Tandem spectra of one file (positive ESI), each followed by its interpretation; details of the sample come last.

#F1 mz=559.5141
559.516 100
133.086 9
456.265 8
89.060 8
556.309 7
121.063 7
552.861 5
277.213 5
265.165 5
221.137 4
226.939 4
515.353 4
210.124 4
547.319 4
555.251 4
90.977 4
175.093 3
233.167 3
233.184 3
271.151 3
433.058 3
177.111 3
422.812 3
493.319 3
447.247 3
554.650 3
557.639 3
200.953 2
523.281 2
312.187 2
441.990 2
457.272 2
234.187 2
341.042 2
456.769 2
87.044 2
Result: Best ion formula, uncertain: C34H68N2NaO2+. Another ion of the same compound would help confirm this. It comes off at 860 s.

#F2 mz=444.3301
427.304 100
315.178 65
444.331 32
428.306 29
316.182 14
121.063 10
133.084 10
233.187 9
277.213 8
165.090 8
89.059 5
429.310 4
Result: Likely CC(C)(C)CC(C)(C)c1ccc(OCCOCCOCCOCCOCCO)cc1 (C24H42O6, [M+NH4]+). Class: Benzene and substituted derivatives. Confidence 0.75. It comes off at 861 s.
Annotated peaks: 444.331: precursor; 427.304: C24H43O6+; 315.178: C16H27O6+ (piece *c1ccc(OCCOCCOCCOCCOCCO)cc1); 233.187: C16H25O+ (piece *CCOc1ccc(C(C)(C)CC(C)(C)C)cc1); 165.090: C10H13O2+; 121.063: C8H9O+
Ranked candidates for C24H42O6 [M+NH4]+: 0.75 CC(C)(C)CC(C)(C)c1ccc(OCCOCCOCCOCCOCCO)cc1; 0.05 CCCCCC(C)(C)c1ccc(OCCOCCOCCOCCOCCO)cc1; 0.20 something else

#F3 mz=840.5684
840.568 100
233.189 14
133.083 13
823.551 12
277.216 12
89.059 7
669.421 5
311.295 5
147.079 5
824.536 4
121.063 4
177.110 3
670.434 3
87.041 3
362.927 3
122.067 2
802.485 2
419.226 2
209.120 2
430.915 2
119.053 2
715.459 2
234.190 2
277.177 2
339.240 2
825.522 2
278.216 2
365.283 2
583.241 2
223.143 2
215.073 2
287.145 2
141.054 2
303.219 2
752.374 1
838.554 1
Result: Composition C42H82NO15+; not identified further. This scan alone may not settle the call. Confidence 0.92. It comes off at 862 s.
Annotated peaks: 840.568: precursor; 824.536: C41H78NO15+; 670.434: C32H64NO13+; 419.226: C20H35O9+; 365.283: C26H37O+; 311.295: C20H39O2+; 287.145: C21H19O+; 277.216: C18H29O2+; 277.177: C17H25O3+; 233.189: C16H25O+; 147.079: C10H11O+; 141.054: C7H9O3+; 121.063: C8H9O+; 89.059: C4H9O2+

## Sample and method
Organism or sample type: Citrus sinensis
Instrument: maXis 4G
Study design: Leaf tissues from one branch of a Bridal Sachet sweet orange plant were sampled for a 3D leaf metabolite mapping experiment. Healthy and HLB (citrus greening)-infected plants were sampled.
Extract: ethanol (100%)
Material: leaf
Title: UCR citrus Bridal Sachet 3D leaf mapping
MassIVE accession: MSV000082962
